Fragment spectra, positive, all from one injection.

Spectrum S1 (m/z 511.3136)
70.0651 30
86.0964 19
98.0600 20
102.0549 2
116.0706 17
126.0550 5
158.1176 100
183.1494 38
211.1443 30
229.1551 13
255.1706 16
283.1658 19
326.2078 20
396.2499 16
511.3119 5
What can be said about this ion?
By mass alone: 158.1176 C8H16NO2+, 126.0550 C6H8NO2+, 116.0706 C5H10NO2+, 98.0600 C5H8NO+, 86.0964 C5H12N+, 70.0651 C4H8N+. Ranked ion formulas (unconfirmed): C25H43N4O7+ 0.29. Eluted at 283 s.

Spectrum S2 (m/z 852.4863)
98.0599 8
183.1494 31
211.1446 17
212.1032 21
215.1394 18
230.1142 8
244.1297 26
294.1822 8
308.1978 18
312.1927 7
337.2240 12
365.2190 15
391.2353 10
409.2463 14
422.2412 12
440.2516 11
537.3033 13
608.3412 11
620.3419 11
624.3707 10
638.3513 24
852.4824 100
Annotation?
Tentative composition C39H66N9O12+. Eluted at 283 s.
Assigned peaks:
m/z 852.4824 C39H66N9O12+ precursor
m/z 337.2240 C17H29N4O3+
m/z 308.1978 C16H26N3O3+
m/z 294.1822 C15H24N3O3+
m/z 215.1394 C10H19N2O3+
m/z 212.1032 C9H14N3O3+
m/z 211.1446 C11H19N2O2+
m/z 183.1494 C10H19N2O+
m/z 98.0599 C5H8NO+

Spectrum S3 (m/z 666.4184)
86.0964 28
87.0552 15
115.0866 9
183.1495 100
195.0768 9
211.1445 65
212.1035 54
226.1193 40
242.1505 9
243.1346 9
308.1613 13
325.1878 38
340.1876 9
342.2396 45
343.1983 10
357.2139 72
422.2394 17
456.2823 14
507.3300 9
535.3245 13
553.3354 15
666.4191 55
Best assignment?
C32H56N7O8+; most likely C32H55N7O8 as [M+H]+. No structure assigned. Eluted at 282 s.
Assigned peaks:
m/z 666.4191 C32H56N7O8+ precursor
m/z 553.3354 C26H45N6O7+
m/z 456.2823 C21H38N5O6+
m/z 422.2394 C20H32N5O5+
m/z 357.2139 C16H29N4O5+
m/z 343.1983 C15H27N4O5+
m/z 325.1878 C15H25N4O4+
m/z 242.1505 C11H20N3O3+
m/z 226.1193 C10H16N3O3+
m/z 212.1035 C9H14N3O3+
m/z 211.1445 C11H19N2O2+
m/z 195.0768 C9H11N2O3+
m/z 183.1495 C10H19N2O+
m/z 115.0866 C5H11N2O+
m/z 87.0552 C3H7N2O+
m/z 86.0964 C5H12N+

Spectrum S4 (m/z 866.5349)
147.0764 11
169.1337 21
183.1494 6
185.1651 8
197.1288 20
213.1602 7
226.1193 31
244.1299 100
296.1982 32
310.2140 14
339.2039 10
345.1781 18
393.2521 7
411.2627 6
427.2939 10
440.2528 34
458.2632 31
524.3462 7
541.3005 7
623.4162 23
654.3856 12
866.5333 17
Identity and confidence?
By mass alone: 169.1337 C9H17N2O+, 147.0764 C5H11N2O3+. Eluted at 284 s.

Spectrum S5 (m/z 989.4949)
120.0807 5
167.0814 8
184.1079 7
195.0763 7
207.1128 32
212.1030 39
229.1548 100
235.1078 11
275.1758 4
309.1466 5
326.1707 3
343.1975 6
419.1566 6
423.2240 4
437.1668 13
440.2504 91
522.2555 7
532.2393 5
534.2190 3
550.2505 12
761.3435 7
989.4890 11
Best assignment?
C45H69N10O15+; most likely C45H68N10O15 as [M+H]+. No structure assigned. Eluted at 284 s.
Assigned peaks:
m/z 989.4890 C45H69N10O15+ precursor
m/z 309.1466 C16H17N6O+
m/z 235.1078 C12H15N2O3+
m/z 229.1548 C11H21N2O3+
m/z 212.1030 C9H14N3O3+
m/z 207.1128 C11H15N2O2+
m/z 195.0763 C9H11N2O3+
m/z 184.1079 C8H14N3O2+
m/z 167.0814 C8H11N2O2+
m/z 120.0807 C8H10N+

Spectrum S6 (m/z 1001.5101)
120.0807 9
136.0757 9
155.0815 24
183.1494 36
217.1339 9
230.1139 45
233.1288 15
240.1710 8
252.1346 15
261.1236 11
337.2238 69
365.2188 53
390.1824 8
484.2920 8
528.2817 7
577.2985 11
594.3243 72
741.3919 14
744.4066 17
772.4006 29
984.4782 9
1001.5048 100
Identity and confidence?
[M+H]+ of C50H68N10O12; a weak lead is CCC(C)C(NC(=O)C1CCCN1C(=O)CNC(=O)C1CCCN1C(=O)C(Cc1ccccc1)NC(=O)C1CCCN1C(=O)C(N)Cc1ccc(O)cc1)C(=O)N1CCCC1C(=O)NC(CC(N)=O)C(=O)O or something close to it. Likely class: Carboxylic acids and derivatives. Eluted at 284 s.
Assigned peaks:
m/z 1001.5048 C50H69N10O12+ precursor
m/z 261.1236 C14H17N2O3+
m/z 252.1346 C12H18N3O3+
m/z 240.1710 C12H22N3O2+
m/z 233.1288 C13H17N2O2+
m/z 230.1139 C9H16N3O4+
m/z 217.1339 C13H17N2O+
m/z 183.1494 C10H19N2O+
m/z 155.0815 C7H11N2O2+
m/z 136.0757 C8H10NO+
m/z 120.0807 C8H10N+
Possible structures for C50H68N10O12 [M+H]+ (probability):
CCC(C)C(NC(=O)C1CCCN1C(=O)CNC(=O)C1CCCN1C(=O)C(Cc1ccccc1)NC(=O)C1CCCN1C(=O)C(N)Cc1ccc(O)cc1)C(=O)N1CCCC1C(=O)NC(CC(N)=O)C(=O)O, p=0.38
none of these, p=0.62

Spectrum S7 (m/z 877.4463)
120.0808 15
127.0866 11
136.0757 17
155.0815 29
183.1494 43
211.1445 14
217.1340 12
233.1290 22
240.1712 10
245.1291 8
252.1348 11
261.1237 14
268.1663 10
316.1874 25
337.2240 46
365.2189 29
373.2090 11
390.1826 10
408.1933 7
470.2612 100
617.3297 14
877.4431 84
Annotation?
C44H61N8O11+; most likely C44H60N8O11 as [M+H]+. No structure assigned. Eluted at 283 s.
Assigned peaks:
m/z 877.4431 C44H61N8O11+ precursor
m/z 337.2240 C17H29N4O3+
m/z 268.1663 C13H22N3O3+
m/z 261.1237 C14H17N2O3+
m/z 252.1348 C12H18N3O3+
m/z 245.1291 C14H17N2O2+
m/z 240.1712 C12H22N3O2+
m/z 233.1290 C13H17N2O2+
m/z 217.1340 C13H17N2O+
m/z 211.1445 C11H19N2O2+
m/z 183.1494 C10H19N2O+
m/z 155.0815 C7H11N2O2+
m/z 136.0757 C8H10NO+
m/z 127.0866 C6H11N2O+
m/z 120.0808 C8H10N+

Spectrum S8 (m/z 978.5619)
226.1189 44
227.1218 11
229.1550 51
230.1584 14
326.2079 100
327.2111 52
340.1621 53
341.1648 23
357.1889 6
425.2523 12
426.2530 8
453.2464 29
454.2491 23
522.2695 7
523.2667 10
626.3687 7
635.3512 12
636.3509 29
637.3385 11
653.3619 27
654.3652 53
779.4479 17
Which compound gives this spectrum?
C45H76N11O13+; most likely C45H75N11O13 as [M+H]+. No structure assigned. A better scan would help confirm this. Eluted at 285 s.
Assigned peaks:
m/z 637.3385 C26H49N6O12+
m/z 229.1550 C11H21N2O3+
m/z 226.1189 C10H16N3O3+

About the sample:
Sample origin: Escherichia coli
Acquired on: Orbitrap ID-X
Method: Orbitrap ID-X LC-MS/MS
Medium: LB
Extract: XAD resin
Study: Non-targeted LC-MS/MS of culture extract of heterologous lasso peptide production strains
